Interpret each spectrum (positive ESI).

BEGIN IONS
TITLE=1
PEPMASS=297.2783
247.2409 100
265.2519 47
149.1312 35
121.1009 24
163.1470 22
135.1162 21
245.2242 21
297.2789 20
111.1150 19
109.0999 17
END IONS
A weak lead: FA 18:1 methyl ester, C19H36O2, [M+H]+. This scan alone may not settle the call. RT = 1.6 min.
Fragment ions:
  297.2789 = precursor
  265.2519 = C18H33O+
  247.2409 = C18H31+
  163.1470 = C12H19+
  135.1162 = C10H15+
  121.1009 = C9H13+

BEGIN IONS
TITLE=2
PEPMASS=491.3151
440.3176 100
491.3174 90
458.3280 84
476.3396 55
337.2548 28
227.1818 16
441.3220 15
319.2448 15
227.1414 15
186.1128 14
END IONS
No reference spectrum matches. No confident formula. RT = 4.9 min

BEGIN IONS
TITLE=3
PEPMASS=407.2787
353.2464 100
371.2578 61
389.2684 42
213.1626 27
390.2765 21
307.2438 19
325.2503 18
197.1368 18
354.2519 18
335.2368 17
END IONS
[M+H]+ of C24H38O5; best candidate, uncertain: 3-alpha-7-beta-12-keto, CC(CCC(=O)O)C1CCC2C3C(O)CC4CC(O)CCC4(C)C3CC(=O)C12C. Class: Steroids and steroid derivatives. RT = 4.6 min.
Fragment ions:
  390.2765 = C24H38O4+•
  389.2684 = C24H37O4+
  371.2578 = C24H35O3+
  353.2464 = C24H33O2+
  335.2368 = C24H31O+
  325.2503 = C23H33O+
  213.1626 = C16H21+
Candidates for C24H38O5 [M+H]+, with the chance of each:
  3-alpha-7-beta-12-keto, CC(CCC(=O)O)C1CCC2C3C(O)CC4CC(O)CCC4(C)C3CC(=O)C12C (0.55)
  3alpha,12beta-Dihydroxy-11-oxo-5beta-cholan-24-oic Acid, CC(CCC(=O)O)C1CCC2C3CCC4CC(O)CCC4(C)C3C(=O)C(O)C12C (0.05)
  CC(CCC(=O)O)C1CC(=O)C2C3CCC4CC(O)CCC4(C)C3CC(O)C12C (0.04)
  not listed (0.36)

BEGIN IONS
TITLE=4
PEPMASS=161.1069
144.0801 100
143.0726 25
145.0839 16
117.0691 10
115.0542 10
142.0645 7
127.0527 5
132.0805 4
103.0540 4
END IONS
Likely Tryptamine, NCCc1c[nH]c2ccccc12 (C10H12N2, [M+H]+). Class: Indoles and derivatives. RT = 1.5 min.
Fragment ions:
  144.0801 = C10H10N+
  143.0726 = C10H9N+•
  132.0805 = C9H10N+
  117.0691 = C9H9+
  115.0542 = C9H7+
Candidates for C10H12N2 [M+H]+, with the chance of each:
  Tryptamine, NCCc1c[nH]c2ccccc12 (0.83)
  not listed (0.17)

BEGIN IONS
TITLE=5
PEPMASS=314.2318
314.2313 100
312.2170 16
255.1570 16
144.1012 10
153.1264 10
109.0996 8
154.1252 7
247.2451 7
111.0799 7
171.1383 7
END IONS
Tentative composition C17H32NO4+. RT = 4.6 min

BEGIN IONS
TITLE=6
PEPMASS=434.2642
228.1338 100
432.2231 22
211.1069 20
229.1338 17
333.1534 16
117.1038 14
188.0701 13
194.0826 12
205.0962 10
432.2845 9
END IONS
Tentative composition C23H36N3O5+. RT = 3.5 min.
Fragment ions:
  229.1338 = C14H17N2O+
  228.1338 = C10H18N3O3+
  211.1069 = C10H15N2O3+
  205.0962 = C11H13N2O2+
  194.0826 = C13H10N2+•
  188.0701 = C11H10NO2+

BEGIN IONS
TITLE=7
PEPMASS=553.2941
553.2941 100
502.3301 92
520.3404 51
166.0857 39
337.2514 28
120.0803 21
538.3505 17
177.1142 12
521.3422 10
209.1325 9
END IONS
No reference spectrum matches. No confident formula. Small ions: 120.0803 C8H10N+. Possible markers: 120.0803 (phenylalanine immonium). RT = 5.0 min

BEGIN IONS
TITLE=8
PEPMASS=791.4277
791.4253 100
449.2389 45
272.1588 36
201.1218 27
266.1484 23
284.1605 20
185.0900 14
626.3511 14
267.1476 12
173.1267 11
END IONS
[M+H]+ of C37H58N8O11; a weak lead is CC(NC(=O)C(NC(=O)C(N)C(C)O)C(C)C)C(=O)NC(C)C(=O)N1CCCC1C(=O)NC(CO)C(=O)NC(C(=O)NC(Cc1ccccc1)C(=O)O)C(C)C or something close to it. Class: Polypeptides. RT = 3.8 min.
Fragment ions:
  791.4253 = precursor
  266.1484 = C13H20N3O3+
Candidates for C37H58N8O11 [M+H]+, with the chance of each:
  CC(NC(=O)C(NC(=O)C(N)C(C)O)C(C)C)C(=O)NC(C)C(=O)N1CCCC1C(=O)NC(CO)C(=O)NC(C(=O)NC(Cc1ccccc1)C(=O)O)C(C)C (0.41)
  CC(C)CC(NC(=O)C(N)CO)C(=O)NC(C)C(=O)NC(C)C(=O)N1CCCC1C(=O)NC(CO)C(=O)NC(C(=O)NC(Cc1ccccc1)C(=O)O)C(C)C (in silico) (0.04)
  not listed (0.55)

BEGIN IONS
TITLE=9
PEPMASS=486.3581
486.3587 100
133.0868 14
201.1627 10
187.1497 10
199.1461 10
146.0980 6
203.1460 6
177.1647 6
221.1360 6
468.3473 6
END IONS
Tentative composition C30H48NO4+. RT = 4.9 min

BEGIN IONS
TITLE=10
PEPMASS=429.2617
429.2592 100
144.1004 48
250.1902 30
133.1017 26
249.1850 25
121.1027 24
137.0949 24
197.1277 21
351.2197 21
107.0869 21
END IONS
The ion is C24H38NaO5+. This scan alone may not settle the call. RT = 5.0 min

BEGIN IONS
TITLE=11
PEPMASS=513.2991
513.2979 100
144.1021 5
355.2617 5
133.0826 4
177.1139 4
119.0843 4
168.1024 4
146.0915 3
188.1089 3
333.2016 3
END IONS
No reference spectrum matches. No confident formula. Small ions: 168.1024 C9H14NO2+, 146.0915 C5H12N3O2+, 144.1021 C7H14NO2+. RT = 4.7 min

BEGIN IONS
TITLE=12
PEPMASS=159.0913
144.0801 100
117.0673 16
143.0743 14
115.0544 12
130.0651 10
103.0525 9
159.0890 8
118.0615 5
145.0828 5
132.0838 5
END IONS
Tentative composition C10H11N2+. This spectrum alone may not be enough to confirm it. RT = 1.4 min

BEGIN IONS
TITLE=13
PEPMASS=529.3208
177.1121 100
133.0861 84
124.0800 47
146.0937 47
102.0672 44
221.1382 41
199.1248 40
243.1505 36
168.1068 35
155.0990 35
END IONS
Tentative composition C24H49O12+. Another ion of the same compound would help confirm this. RT = 4.8 min.
Fragment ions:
  221.1382 = C10H21O5+
  177.1121 = C8H17O4+
  133.0861 = C6H13O3+

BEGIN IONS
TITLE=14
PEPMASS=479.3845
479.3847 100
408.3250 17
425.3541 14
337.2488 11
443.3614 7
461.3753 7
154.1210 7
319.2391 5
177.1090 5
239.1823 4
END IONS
[M+H]+ of C28H50N2O4; a weak lead is Putrescine-CA, CC(CCC(=O)NCCCCN)C1CCC2C3C(O)CC4CC(O)CCC4(C)C3CC(O)C12C or something close to it. Class: Steroids and steroid derivatives. RT = 4.1 min.
Fragment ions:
  479.3847 = precursor
  461.3753 = C28H49N2O3+
  443.3614 = C28H47N2O2+
  425.3541 = C28H45N2O+
  408.3250 = C28H42NO+
  337.2488 = C19H33N2O3+
  319.2391 = C19H31N2O2+
Candidates, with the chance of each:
  Putrescine-CA, CC(CCC(=O)NCCCCN)C1CCC2C3C(O)CC4CC(O)CCC4(C)C3CC(O)C12C as [M+H]+ (0.15)
  CC(CCC(=O)NCC1CC1)C1CCC2C3C(O)CC4CC(O)CCC4(C)C3CC(O)C12C as [M+NH4]+ (0.13)
  CC(CCC(=O)NCCN(C)C)C1CCC2C3C(O)CC4CC(O)CCC4(C)C3CC(O)C12C as [M+H]+ (0.10)
  CC(CCC(=O)NCCCCN)C1CCC2C3C(O)C(O)C4CC(O)CCC4(C)C3CCC12C as [M+H]+ (in silico) (0.03)
  not listed (0.59)

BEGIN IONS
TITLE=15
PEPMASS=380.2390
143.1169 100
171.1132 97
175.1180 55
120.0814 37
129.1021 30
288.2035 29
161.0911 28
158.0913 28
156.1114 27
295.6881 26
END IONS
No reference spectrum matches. No confident formula. Small ions: 161.0911 C6H13N2O3+, 158.0913 C6H12N3O2+, 129.1021 C6H13N2O+, 120.0814 C8H10N+. Possible markers: 120.0814 (phenylalanine immonium). RT = 3.4 min

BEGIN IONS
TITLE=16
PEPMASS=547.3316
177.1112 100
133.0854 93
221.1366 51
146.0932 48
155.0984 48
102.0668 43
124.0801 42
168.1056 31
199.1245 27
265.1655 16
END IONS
Likely dodecaethylene glycol, OCCOCCOCCOCCOCCOCCOCCOCCOCCOCCOCCOCCO (C24H50O13, [M+H]+). This scan alone may not settle the call. RT = 4.8 min.
Fragment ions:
  265.1655 = C12H25O6+ (piece *CCOCCOCCOCCOCCOCCO)
  177.1112 = C8H17O4+ (piece *CCOCCOCCOCCO)
  133.0854 = C6H13O3+ (piece *CCOCCOCCO)
Candidates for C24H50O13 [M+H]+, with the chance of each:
  dodecaethylene glycol, OCCOCCOCCOCCOCCOCCOCCOCCOCCOCCOCCOCCO (0.76)
  OCCOCCOCCOCCOCCOCCCCOCCOCCOCCOCCOCCOO (0.07)
  not listed (0.17)

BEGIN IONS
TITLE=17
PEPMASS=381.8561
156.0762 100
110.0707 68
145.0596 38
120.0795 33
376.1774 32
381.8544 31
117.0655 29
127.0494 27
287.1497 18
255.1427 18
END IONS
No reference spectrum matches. No confident formula. Small ions: 156.0762 C6H10N3O2+, 145.0596 C5H9N2O3+, 127.0494 C5H7N2O2+, 117.0655 C4H9N2O2+, 110.0707 C5H8N3+. Possible markers: 110.0707 (histidine immonium). RT = 3.1 min

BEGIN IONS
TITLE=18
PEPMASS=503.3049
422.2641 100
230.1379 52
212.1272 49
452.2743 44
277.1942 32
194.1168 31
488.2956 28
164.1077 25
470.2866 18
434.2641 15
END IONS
The ion is C22H47O12+. This scan alone may not settle the call. Much of the strong signal is not assigned to this ion. RT = 3.6 min

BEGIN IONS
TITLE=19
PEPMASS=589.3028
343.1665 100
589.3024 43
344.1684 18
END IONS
[M+H]+ of C33H40N4O6; best candidate, uncertain: C=CC1=C(C)C(CC2=NC(=Cc3[nH]c(CC4NC(=O)C(C)=C4CC)c(C)c3CCC(=O)O)C(CCC(=O)O)=C2C)NC1=O. Class: Tetrapyrroles and derivatives. RT = 4.4 min.
Candidates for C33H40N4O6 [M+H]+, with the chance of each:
  C=CC1=C(C)C(CC2=NC(=Cc3[nH]c(CC4NC(=O)C(C)=C4CC)c(C)c3CCC(=O)O)C(CCC(=O)O)=C2C)NC1=O (0.59)
  not listed (0.41)

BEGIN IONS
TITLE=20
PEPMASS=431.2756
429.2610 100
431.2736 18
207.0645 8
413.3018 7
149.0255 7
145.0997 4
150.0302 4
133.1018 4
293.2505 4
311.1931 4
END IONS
Tentative composition C24H40NaO5+. RT = 4.9 min

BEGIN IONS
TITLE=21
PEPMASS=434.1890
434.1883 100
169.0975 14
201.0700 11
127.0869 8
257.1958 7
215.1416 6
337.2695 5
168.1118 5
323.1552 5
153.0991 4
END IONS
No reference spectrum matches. No confident formula. Small ions: 127.0869 C6H11N2O+. RT = 0.5 min

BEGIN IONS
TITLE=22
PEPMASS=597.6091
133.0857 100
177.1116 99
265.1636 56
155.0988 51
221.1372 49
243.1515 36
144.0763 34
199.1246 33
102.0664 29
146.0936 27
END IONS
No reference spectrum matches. No confident formula. Small ions: 144.0763 C5H10N3O2+, 133.0857 C6H13O3+. Possible markers: 133.0857 (polyethylene glycol unit). RT = 4.5 min

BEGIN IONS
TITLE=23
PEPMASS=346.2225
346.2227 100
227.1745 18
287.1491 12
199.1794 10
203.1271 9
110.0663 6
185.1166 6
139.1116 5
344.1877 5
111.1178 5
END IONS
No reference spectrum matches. No confident formula. Losses from the precursor: C3H9N to 287.1491. Small ions: 139.1116 C9H15O+. RT = 3.8 min

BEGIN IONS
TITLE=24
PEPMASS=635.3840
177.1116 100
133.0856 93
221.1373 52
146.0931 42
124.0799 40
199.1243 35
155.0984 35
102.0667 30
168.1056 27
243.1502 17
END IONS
Likely HO-PEG14-OH, OCCOCCOCCOCCOCCOCCOCCOCCOCCOCCOCCOCCOCCOCCO (C28H58O15, [M+H]+). Class: Organooxygen compounds. RT = 4.8 min.
Fragment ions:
  221.1373 = C10H21O5+ (piece *CCOCCOCCOCCOCCO)
  177.1116 = C8H17O4+ (piece *CCOCCOCCOCCO)
  133.0856 = C6H13O3+ (piece *CCOCCOCCO)
Candidates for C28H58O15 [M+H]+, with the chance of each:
  HO-PEG14-OH, OCCOCCOCCOCCOCCOCCOCCOCCOCCOCCOCCOCCOCCOCCO (0.75)
  not listed (0.25)

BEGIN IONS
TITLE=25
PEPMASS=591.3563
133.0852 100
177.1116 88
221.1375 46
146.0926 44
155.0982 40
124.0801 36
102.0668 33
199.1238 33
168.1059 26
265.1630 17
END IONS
[M+H]+ of C26H54O14; best candidate, uncertain: HO-PEG13-OH, OCCOCCOCCOCCOCCOCCOCCOCCOCCOCCOCCOCCOCCO. Class: Organooxygen compounds. RT = 4.8 min.
Fragment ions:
  265.1630 = C12H25O6+
  221.1375 = C10H21O5+
  177.1116 = C8H17O4+
  133.0852 = C6H13O3+
Candidates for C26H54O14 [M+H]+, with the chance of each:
  HO-PEG13-OH, OCCOCCOCCOCCOCCOCCOCCOCCOCCOCCOCCOCCOCCO (0.59)
  not listed (0.41)

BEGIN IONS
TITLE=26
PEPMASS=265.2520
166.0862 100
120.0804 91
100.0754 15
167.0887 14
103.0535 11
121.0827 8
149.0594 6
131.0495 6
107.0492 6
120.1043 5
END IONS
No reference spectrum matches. No confident formula. RT = 0.6 min

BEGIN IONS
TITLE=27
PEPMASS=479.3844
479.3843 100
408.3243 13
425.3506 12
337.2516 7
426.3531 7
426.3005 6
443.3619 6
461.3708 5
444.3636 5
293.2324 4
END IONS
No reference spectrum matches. Tentative formulas, best first: C28H51N2O4+ 0.86. If right, neutral C28H50N2O4, [M+H]+. Assuming C28H51N2O4+: fragments: 461.3708 C28H49N2O3+, 443.3619 C28H47N2O2+, 425.3506 C28H45N2O+, 408.3243 C28H42NO+. Losses from the precursor: 2 H2O to 443.3619, 3 H2O to 425.3506. RT = 4.5 min

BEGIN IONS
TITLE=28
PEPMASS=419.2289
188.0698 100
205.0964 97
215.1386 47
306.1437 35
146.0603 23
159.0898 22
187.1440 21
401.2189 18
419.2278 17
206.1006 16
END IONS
Likely formula C21H30N4O5 ([M+H]+, ion C21H31N4O5+). Class: Polypeptides. RT = 3.8 min.
Fragment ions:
  419.2278 = precursor
  401.2189 = C21H29N4O4+
  306.1437 = C15H20N3O4+
  215.1386 = C10H19N2O3+
  205.0964 = C11H13N2O2+
  188.0698 = C11H10NO2+
  187.1440 = C9H19N2O2+
  146.0603 = C9H8NO+
Candidates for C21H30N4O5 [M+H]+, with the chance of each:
  CCC(C)C(N)C(=O)NC(C(=O)NC(Cc1c[nH]c2ccccc12)C(=O)O)C(C)O (0.07)
  CC(C)CC(N)C(=O)NC(C(=O)NC(Cc1c[nH]c2ccccc12)C(=O)O)C(C)O (0.04)
  not listed (0.89)

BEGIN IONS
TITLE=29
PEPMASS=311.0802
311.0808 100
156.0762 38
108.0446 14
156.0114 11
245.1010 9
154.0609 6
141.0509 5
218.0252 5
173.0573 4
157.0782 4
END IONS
Likely Sulfadimethoxine, COc1cc(NS(=O)(=O)c2ccc(N)cc2)nc(OC)n1 (C12H14N4O4S, [M+H]+). Class: Benzene and substituted derivatives. RT = 4.2 min.
Fragment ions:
  311.0808 = precursor
  218.0252 = C9H6N4OS+•
  173.0573 = C9H7N3O+•
  156.0762 = C6H10N3O2+ (piece *Nc1cc(OC)nc(OC)n1)
  156.0114 = C6H6NO2S+ (piece *S(=O)(=O)c1ccc(N)cc1)
  154.0609 = C6H8N3O2+ (piece *Nc1cc(OC)nc(OC)n1)
  108.0446 = C6H6NO+
Candidates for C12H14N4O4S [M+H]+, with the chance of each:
  Sulfadimethoxine, COc1cc(NS(=O)(=O)c2ccc(N)cc2)nc(OC)n1 (0.76)
  sulphamoprine, COc1cc(OC)nc(NS(=O)(=O)c2ccc(N)cc2)n1 (0.09)
  Sulfadoxine, COc1ncnc(NS(=O)(=O)c2ccc(N)cc2)c1OC (0.05)
  not listed (0.10)

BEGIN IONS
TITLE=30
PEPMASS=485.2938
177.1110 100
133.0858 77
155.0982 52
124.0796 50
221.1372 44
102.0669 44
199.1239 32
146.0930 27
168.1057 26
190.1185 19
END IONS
Tentative composition C22H45O11+. Another ion of the same compound would help confirm this. RT = 4.8 min.
Fragment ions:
  221.1372 = C10H21O5+
  177.1110 = C8H17O4+
  133.0858 = C6H13O3+

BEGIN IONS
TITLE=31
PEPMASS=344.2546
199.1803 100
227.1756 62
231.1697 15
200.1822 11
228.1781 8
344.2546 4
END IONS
[M+H]+ of C17H33N3O4; a weak lead is Ile-Leu-Val, CCC(C)C(N)C(=O)NC(CC(C)C)C(=O)NC(C(=O)O)C(C)C or something close to it. RT = 3.5 min.
Fragment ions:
  231.1697 = C11H23N2O3+
  227.1756 = C12H23N2O2+
  199.1803 = C11H23N2O+
Candidates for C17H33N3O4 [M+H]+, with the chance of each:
  Leu-Leu-Val, CC(C)CC(N)C(=O)NC(CC(C)C)C(=O)NC(C(=O)O)C(C)C (0.05)
  Ile-Ile-Val, CCC(C)C(N)C(=O)NC(C(=O)NC(C(=O)O)C(C)C)C(C)CC (0.05)
  Ile-Leu-Val, CCC(C)C(N)C(=O)NC(CC(C)C)C(=O)NC(C(=O)O)C(C)C (0.04)
  Leu-Ile-Val, CCC(C)C(NC(=O)C(N)CC(C)C)C(=O)NC(C(=O)O)C(C)C (0.03)
  not listed (0.83)

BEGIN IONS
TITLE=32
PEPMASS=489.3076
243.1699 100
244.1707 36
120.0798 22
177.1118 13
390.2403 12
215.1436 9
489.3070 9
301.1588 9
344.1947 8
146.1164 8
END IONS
Likely formula C26H40N4O5 ([M+H]+, ion C26H41N4O5+). Class: Polypeptides. RT = 4.3 min.
Fragment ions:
  489.3070 = precursor
  344.1947 = C19H26N3O3+
  243.1699 = C12H23N2O3+
  215.1436 = C15H19O+
  146.1164 = C7H16NO2+
  120.0798 = C8H10N+
Candidates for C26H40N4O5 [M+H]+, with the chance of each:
  COC(=O)C(CC(C)C)NC(=O)C1CCCN1C(=O)C(Cc1ccccc1)NC(=O)C(N)C(C)C (in silico) (0.17)
  not listed (0.83)

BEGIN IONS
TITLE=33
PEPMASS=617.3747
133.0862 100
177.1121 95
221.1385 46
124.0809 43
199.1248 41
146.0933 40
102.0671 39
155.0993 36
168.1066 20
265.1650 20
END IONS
Tentative composition C28H57O14+. Class: Organooxygen compounds. RT = 4.9 min.
Fragment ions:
  265.1650 = C12H25O6+
  221.1385 = C10H21O5+
  177.1121 = C8H17O4+
  133.0862 = C6H13O3+
Candidates, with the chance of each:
  HO-PEG14-OH, OCCOCCOCCOCCOCCOCCOCCOCCOCCOCCOCCOCCOCCOCCO as [M+H-H2O]+ (0.30)
  C1COCCOCCOCCOCCOCCOCCOCCOCCOCCOCCOCCOCCOCCO1 as [M+H]+ (0.26)
  not listed (0.44)

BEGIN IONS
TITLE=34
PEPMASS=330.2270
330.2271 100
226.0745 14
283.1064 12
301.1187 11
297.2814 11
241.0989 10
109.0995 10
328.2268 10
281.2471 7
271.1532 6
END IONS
Tentative composition C17H32NO5+. This scan alone may not settle the call. RT = 4.1 min

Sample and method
Species: Homo sapiens
Mass spectrometer: maXis
Study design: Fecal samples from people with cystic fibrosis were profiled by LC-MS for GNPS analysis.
Clinical group: cystic fibrosis
Material: feces
Dataset: CF Fecal study
Keywords: cystic fibrosis, fecal
